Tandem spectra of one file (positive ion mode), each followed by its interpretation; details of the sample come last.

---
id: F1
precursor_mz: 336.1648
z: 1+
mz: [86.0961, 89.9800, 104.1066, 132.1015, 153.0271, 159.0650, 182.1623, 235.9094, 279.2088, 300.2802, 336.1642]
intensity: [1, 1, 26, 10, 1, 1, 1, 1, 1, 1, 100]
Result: Candidate ion formulas, none certain: C14H26NO8+ (67% of fragment height). Low-mass fragments fit 132.1015 C6H14NO2+, 104.1066 C5H14NO+. Retention 0.7 min.

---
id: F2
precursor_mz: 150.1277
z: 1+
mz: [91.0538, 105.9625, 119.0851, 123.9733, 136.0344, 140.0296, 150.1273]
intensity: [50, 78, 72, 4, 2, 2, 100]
ion: ["C7H7+ (loss of C3H9N)", null, "C9H11+ (loss of CH5N)", null, null, null, "C10H16N+ (precursor)"]
Result: Tentative composition C10H16N+. Likely class: Benzene and substituted derivatives. This scan alone may not settle the call. Retention 0.7 min.

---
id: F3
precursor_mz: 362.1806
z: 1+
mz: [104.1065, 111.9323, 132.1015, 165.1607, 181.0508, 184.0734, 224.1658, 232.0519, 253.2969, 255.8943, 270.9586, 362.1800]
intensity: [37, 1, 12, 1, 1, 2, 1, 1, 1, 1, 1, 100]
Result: Candidate ion formulas, none certain: C16H28NO8+ (48% of fragment height). Low-mass fragments fit 132.1015 C6H14NO2+, 104.1065 C5H14NO+. Retention 1.4 min.

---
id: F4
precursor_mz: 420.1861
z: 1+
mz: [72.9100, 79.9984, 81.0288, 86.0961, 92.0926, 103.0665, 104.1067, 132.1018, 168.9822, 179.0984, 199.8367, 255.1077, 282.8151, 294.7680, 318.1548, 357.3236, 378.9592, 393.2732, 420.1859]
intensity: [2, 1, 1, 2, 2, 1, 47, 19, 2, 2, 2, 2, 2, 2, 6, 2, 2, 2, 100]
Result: Low-mass fragments fit 132.1018 C6H14NO2+, 104.1067 C5H14NO+. Retention 1.5 min.

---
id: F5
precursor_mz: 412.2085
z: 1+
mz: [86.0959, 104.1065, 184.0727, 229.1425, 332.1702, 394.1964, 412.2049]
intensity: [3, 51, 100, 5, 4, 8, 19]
ion: [null, "C5H14NO+", "C5H15NO4P+", "C12H21O4+", null, "C17H33NO7P+ (loss of H2O)", "C17H35NO8P+ (precursor)"]
Result: A weak lead: LPC 9:1;O, C17H34NO8P, [M+H]+. Retention 3.7 min.

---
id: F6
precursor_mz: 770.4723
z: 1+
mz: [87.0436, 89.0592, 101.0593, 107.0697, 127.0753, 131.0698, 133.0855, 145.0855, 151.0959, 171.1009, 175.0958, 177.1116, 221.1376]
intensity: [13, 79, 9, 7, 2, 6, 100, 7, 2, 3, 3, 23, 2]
ion: ["C4H7O2+", "C4H9O2+", "C5H9O2+", "C4H11O3+", null, "C6H11O3+", "C6H13O3+", "C7H13O3+", null, null, null, "C8H17O4+", null]
Result: Tentative composition C33H72NO18+. Retention 4.3 min.

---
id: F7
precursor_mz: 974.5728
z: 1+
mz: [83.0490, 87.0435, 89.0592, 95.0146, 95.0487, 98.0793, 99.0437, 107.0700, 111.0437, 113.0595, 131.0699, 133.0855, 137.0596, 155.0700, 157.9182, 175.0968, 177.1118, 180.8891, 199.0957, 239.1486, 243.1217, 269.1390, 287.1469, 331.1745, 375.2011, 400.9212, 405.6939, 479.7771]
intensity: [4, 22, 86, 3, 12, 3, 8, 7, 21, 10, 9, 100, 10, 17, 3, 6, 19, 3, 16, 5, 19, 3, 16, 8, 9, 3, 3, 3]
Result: Low-mass fragments fit 155.0700 C8H11O3+, 137.0596 C8H9O2+, 133.0855 C6H13O3+, 131.0699 C6H11O3+, 113.0595 C6H9O2+, 111.0437 C6H7O2+, 107.0700 C4H11O3+, 99.0437 C5H7O2+, 95.0487 C6H7O+, 89.0592 C4H9O2+, 87.0435 C4H7O2+. Retention 4.5 min.

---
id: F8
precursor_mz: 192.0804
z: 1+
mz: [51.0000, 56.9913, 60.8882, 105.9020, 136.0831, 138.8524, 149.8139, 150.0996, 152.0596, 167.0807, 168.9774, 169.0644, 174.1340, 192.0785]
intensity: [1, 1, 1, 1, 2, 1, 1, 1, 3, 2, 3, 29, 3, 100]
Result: No annotation. Retention 5.7 min.

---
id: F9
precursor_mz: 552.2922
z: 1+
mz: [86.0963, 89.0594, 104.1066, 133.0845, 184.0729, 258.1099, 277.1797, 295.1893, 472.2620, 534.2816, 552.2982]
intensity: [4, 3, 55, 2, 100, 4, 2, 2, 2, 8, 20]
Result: Candidate ion formulas, none certain: C30H43NNaO7+ (71% of fragment height). Top candidate: [M+Na]+ of C30H43NO7. Under C30H43NNaO7+: peaks explained: 534.2816 C30H41NNaO6+, 184.0729 C10H11NNaO+, 104.1066 C5H14NO+. Retention 5.9 min.

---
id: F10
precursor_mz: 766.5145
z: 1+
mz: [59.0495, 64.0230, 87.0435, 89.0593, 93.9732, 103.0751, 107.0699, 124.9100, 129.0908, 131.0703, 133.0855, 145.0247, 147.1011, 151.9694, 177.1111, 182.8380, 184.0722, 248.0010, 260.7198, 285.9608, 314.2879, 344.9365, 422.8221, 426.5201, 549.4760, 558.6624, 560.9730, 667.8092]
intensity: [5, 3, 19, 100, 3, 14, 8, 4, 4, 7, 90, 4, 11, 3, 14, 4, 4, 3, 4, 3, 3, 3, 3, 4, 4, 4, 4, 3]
ion: ["C3H7O+", null, "C4H7O2+", "C4H9O2+", null, "C5H11O2+", "C4H11O3+", null, "C7H13O2+", "C6H11O3+", "C6H13O3+", null, "C7H15O3+", null, "C8H17O4+", null, null, null, null, null, null, null, null, null, null, null, null, null]
Result: Likely formula C35H72O16 ([M+NH4]+, ion C35H76NO16+). Retention 6.1 min.

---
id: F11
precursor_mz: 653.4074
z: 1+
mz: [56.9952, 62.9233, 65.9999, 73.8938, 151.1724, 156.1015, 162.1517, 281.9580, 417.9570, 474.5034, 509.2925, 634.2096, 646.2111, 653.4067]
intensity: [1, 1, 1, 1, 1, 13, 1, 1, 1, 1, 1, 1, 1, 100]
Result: The ion is C30H62NaO13+. Another ion of the same compound would help confirm this. Retention 6.3 min.

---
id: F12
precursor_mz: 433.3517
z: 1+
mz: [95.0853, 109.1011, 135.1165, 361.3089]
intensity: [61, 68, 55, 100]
ion: ["C7H11+", "C8H13+", "C10H15+", "C24H41O2+ (loss of H8O4)"]
Result: Likely formula C24H48O6 ([M+H]+, ion C24H49O6+). Retention 7.2 min.
Chance of each structure for C24H48O6 [M+H]+: Tetrasclerol F, CCCCCCCCCC(O)C(O)CCC(O)C(O)CCCCCCCCC(=O)O: 40%; 3-(2,3-Dihydroxypropoxy)-2-hydroxypropyl stearate, CCCCCCCCCCCCCCCCCC(=O)OCC(O)COCC(O)CO: 21%; [1,2,2,3,3-pentakis(hydroxymethyl)cyclooctadecyl]methanol, OCC1(CO)CCCCCCCCCCCCCCCC(CO)(CO)C1(CO)CO: 3%; other: 36%

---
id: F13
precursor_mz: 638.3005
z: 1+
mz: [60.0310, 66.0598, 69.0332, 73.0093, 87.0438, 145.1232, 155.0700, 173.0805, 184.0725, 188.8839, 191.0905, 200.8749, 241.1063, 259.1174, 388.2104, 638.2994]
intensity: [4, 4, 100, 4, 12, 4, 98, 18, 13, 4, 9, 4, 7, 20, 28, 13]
ion: [null, null, "C4H5O+", null, "C4H7O2+", null, "C8H11O3+", "C8H13O4+", "C9H12O4+•", null, "C8H15O5+", null, "C12H17O5+", "C12H19O6+", null, "C28H48NO15+ (precursor)"]
Result: [M+NH4]+ of C28H44O15, probably CC(O)CC(=O)OC(C)CC(=O)OC(C)CC(=O)OC(C)CC(=O)OC(C)CC(=O)OC(C)CC(=O)OC(C)CC(=O)O. Retention 7.7 min.
Chance of each structure for C28H44O15 [M+NH4]+: CC(O)CC(=O)OC(C)CC(=O)OC(C)CC(=O)OC(C)CC(=O)OC(C)CC(=O)OC(C)CC(=O)OC(C)CC(=O)O: 76%; other: 24%

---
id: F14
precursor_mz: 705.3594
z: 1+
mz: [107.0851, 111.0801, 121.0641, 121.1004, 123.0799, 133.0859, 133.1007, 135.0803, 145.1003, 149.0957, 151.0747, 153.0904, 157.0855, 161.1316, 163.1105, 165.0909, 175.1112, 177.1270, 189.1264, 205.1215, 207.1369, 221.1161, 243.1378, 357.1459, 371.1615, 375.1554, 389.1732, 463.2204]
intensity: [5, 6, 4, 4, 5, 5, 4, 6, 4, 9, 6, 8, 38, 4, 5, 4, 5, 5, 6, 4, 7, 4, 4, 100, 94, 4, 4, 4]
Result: Candidate ion formulas, none certain: C39H54NaO10+ (97% of fragment height). Low-mass fragments fit 157.0855 C8H13O3+, 149.0957 C10H13O+, 135.0803 C9H11O+, 111.0801 C7H11O+. Retention 9.3 min.

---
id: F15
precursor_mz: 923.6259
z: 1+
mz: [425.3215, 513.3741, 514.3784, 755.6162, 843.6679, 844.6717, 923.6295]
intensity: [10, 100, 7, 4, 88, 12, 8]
ion: ["C23H46NaO5+", "C27H54NaO7+", null, null, null, null, "C46H92NaO16+ (precursor)"]
Result: Tentative composition C46H92NaO16+. Another ion of the same compound would help confirm this. Retention 11.3 min.

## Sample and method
Source given for the study: environmental samples
Acquired on: LTQ Orbitrap Elite
Material: sea spray aerosol on filter
Study: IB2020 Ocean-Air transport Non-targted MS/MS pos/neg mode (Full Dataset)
